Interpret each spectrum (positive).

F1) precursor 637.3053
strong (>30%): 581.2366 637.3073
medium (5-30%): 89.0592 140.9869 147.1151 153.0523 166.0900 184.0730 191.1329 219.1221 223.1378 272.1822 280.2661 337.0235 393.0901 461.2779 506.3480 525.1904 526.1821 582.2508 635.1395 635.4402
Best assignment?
Neutral losses: C6H8O6 to 461.2779. No confident formula. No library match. RT = 647 s

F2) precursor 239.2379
strong (>30%): 85.1027 [C6H13+] 95.0863 [C7H11+] 97.1019 [C7H13+]
medium (5-30%): 81.0707 [C6H9+] 83.0845 85.0635 86.1059 96.0903 109.1008 113.1302 115.9671 123.1173 [C9H15+] 124.0886 133.9713 137.1293 139.1502 149.1408 152.1592 164.1494 203.0273 221.2305 226.1773
Annotation?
Ion C16H31O+, likely [M+H-H2O]+ of C16H32O2; structure open. A better scan would help confirm this. Confidence 0.88. RT = 648 s.
Structure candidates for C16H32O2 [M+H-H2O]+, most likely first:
  Palmitic acid, CCCCCCCCCCCCCCCC(=O)O (0.30)
  1-hydroxyhexadecan-4-one, CCCCCCCCCCCCC(=O)CCCO (0.04)
  not listed (0.66)

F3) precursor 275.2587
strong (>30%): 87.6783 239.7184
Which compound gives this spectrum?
Tentative composition C16H35O3+. This ion alone may not settle the call. RT = 648 s

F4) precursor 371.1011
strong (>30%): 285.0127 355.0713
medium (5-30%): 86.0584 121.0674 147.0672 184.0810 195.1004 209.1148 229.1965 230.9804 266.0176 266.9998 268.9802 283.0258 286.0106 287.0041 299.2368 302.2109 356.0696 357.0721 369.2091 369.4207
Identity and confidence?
Likely siloxane background ion. A better scan would help confirm this. Confidence 0.93. RT = 656 s

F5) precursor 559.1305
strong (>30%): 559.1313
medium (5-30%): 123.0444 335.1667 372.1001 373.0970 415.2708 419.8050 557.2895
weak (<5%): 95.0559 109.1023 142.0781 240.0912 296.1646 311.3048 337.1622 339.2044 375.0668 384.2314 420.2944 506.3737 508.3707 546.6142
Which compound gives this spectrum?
Small ions: 123.0444 C7H7O2+, 109.1023 C8H13+. No confident formula. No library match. RT = 657 s

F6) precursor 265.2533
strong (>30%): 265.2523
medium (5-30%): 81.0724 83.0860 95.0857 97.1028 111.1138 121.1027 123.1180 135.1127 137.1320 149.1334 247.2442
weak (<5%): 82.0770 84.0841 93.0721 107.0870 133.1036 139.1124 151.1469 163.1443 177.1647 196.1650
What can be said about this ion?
Neutral losses: H2O to 247.2442. Small ions: 149.1334 C11H17+, 139.1124 C9H15O+, 123.1180 C9H15+, 95.0857 C7H11+, 83.0860 C6H11+. No confident formula. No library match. RT = 659 s

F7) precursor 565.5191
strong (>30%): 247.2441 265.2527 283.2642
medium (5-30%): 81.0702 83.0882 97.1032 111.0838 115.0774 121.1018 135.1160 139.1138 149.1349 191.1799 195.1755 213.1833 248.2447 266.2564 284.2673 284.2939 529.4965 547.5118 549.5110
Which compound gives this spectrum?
Composition C36H69O4+; not identified further. A better scan would help confirm this. RT = 660 s

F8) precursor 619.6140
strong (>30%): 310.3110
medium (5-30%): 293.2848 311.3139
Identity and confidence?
Composition C40H79N2O2+; not identified further. RT = 667 s

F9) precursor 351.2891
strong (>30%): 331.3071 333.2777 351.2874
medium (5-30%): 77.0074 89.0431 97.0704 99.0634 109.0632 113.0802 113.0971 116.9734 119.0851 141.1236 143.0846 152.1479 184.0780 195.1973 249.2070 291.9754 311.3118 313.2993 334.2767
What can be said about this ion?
Small ions: 113.0971 C7H13O+. No confident formula. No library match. RT = 674 s

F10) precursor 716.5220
strong (>30%): 184.0735 [C5H15NO4P+] 575.5015 576.5031
medium (5-30%): 109.1017 [C8H13+] 123.1160 125.0001 [C2H6O4P+] 145.0695 186.0816 204.0885 [C8H14NO5+] 263.2374 282.2796 283.2812 407.1730 520.5068 576.4513 577.5081 716.5268 [C39H75NO8P+ precursor]
weak (<5%): 81.0698 [C6H9+] 95.0851 138.0540 265.2720 580.5366
What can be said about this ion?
Composition C39H75NO8P+; not identified further. Class: Glycerophospholipids. Confidence 1.00. RT = 674 s

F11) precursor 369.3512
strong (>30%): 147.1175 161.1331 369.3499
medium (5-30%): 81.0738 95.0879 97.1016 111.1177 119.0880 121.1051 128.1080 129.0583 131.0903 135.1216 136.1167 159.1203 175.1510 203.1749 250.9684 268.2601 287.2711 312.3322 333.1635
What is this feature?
Small ions: 161.1331 C12H17+, 147.1175 C11H15+, 128.1080 C7H14NO+, 111.1177 C8H15+, 97.1016 C7H13+. No confident formula. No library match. RT = 680 s

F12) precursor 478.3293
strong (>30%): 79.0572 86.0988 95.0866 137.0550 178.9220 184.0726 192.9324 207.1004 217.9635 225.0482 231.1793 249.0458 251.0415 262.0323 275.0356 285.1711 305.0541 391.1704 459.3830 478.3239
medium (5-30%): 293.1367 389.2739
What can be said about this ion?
Tentative composition C24H49NO6P+. RT = 689 s

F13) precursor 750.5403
strong (>30%): 184.0742 [C5H15NO4P+] 609.5252
medium (5-30%): 125.0011 [C2H6O4P+] 185.0773 610.5312 611.5403 747.5862 750.5393 [C43H77NO7P+ precursor]
weak (<5%): 354.2758
Identity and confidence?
Tentative composition C43H77NO7P+. A better scan would help confirm this. Confidence 0.73. RT = 690 s

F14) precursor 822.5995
strong (>30%): 184.0742 [C5H15NO4P+]
medium (5-30%): 86.0972 [C5H12N+] 124.9987 146.9824 185.0763 645.4827 820.6177 822.6021 [C47H85NO8P+ precursor]
Annotation?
Ion C47H85NO8P+, likely [M+H]+ of C47H84NO8P; structure open. A better scan would help confirm this. Confidence 0.90. RT = 691 s

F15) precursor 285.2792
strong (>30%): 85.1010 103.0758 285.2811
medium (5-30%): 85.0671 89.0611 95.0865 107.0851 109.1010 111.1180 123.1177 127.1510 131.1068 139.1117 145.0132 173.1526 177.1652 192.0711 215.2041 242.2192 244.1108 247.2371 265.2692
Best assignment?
Ion C18H37O2+, likely [M+H]+ of C18H36O2; structure open. RT = 698 s

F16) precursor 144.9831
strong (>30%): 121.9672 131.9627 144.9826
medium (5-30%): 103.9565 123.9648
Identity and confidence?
Tentative composition C5H2N2NaS+. This spectrum alone may not be enough to confirm it. Much of the strong signal is not assigned to this ion. RT = 703 s

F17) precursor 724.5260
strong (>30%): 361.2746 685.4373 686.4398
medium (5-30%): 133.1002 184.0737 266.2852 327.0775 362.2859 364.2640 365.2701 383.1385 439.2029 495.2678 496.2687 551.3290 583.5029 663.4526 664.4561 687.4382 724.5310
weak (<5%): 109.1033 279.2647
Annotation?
Composition C41H75NO7P+; not identified further. Much of the strong signal is not assigned to this ion. RT = 705 s

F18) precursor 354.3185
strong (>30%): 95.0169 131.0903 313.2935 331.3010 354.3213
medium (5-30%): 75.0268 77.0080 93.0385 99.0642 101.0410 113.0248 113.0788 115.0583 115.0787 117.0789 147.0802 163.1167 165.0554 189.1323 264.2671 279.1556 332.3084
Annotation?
No confident formula. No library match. RT = 705 s

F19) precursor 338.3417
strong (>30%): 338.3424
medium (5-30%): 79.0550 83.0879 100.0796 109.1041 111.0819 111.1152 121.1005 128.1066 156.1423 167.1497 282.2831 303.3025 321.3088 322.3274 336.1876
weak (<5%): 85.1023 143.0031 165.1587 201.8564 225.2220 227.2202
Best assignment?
Tentative composition C22H44NO+. RT = 707 s

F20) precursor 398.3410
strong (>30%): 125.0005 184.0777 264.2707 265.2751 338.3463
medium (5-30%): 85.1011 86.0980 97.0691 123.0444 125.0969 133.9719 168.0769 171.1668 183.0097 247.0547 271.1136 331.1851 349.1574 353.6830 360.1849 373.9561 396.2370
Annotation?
Tentative composition C27H44NO+. Much of the strong signal is not assigned to this ion. RT = 714 s

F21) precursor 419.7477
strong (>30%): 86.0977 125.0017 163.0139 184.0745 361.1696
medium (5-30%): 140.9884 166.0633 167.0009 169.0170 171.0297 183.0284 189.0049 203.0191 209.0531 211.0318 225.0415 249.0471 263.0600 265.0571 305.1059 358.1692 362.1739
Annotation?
No confident formula. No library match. RT = 719 s

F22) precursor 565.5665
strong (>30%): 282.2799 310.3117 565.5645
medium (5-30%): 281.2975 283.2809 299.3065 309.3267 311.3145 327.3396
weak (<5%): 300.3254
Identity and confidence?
Formula candidates: C36H73N2O2+ (60% of fragment height). If right, neutral C36H72N2O2, [M+H]+. Under C36H73N2O2+: main product ions: 327.3396 C20H43N2O+, 310.3117 C20H40NO+, 299.3065 C18H39N2O+, 282.2799 C18H36NO+, 281.2975 C18H37N2+. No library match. RT = 744 s

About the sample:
Organism or sample type: Mus musculus
Acquired on: maXis 4G
Study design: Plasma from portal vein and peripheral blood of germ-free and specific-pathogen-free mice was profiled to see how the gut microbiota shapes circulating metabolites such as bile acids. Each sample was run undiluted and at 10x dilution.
Extract: methanol
Setting: specific-pathogen-free
Dose: undiluted
Material: portal vein blood plasma
Project: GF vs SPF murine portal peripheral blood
